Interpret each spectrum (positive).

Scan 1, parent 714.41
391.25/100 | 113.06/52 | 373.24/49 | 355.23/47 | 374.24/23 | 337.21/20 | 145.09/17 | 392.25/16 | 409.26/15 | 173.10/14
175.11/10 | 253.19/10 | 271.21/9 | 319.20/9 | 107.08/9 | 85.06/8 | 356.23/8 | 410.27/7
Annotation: Best ion formula, uncertain: C36H60NO13+. (p = 0.69). Retention 2.8 min.
Candidates for C36H56O13 [M+NH4]+, with the chance of each: 30% Periplocin, COC1CC(OC2CCC3(C)C4CCC5(C)C(C6=CC(=O)OC6)CCC5(O)C4CCC3(O)C2)OC(C)C1OC1OC(CO)C(O)C(O)C1O; 4% COC1C(O)C(OC2CCC3(C)C4CCC5(C)C(C6=CC(=O)OC6)CCC5(O)C4CCC3(O)C2)OC(CO)C1OC1CC(O)C(O)C(C)O1; 66% other

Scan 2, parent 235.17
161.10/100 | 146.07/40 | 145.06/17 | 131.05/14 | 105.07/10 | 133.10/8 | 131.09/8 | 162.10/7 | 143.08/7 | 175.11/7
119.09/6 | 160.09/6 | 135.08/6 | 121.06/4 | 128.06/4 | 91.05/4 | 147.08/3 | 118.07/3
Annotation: Best ion formula, uncertain: C15H23O2+. (p = 0.60). Retention 2.9 min.

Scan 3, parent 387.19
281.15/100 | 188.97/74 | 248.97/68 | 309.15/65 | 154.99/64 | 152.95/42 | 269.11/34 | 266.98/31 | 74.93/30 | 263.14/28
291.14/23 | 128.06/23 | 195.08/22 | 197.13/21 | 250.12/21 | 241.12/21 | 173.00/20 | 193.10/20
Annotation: Best ion formula, uncertain: C22H27O6+. A better scan would help confirm this. Retention 3.2 min.

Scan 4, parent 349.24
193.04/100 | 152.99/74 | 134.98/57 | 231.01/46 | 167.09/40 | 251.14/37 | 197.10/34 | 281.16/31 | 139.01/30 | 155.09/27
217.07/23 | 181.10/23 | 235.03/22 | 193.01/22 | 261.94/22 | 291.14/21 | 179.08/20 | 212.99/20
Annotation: Best ion formula, uncertain: C21H33O4+. A better scan would help confirm this. Retention 3.7 min.

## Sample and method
Instrument: Maxis II HD Bruker q-TOF
Preparation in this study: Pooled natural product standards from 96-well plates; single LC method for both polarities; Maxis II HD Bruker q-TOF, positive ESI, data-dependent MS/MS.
Run type: standard
Study: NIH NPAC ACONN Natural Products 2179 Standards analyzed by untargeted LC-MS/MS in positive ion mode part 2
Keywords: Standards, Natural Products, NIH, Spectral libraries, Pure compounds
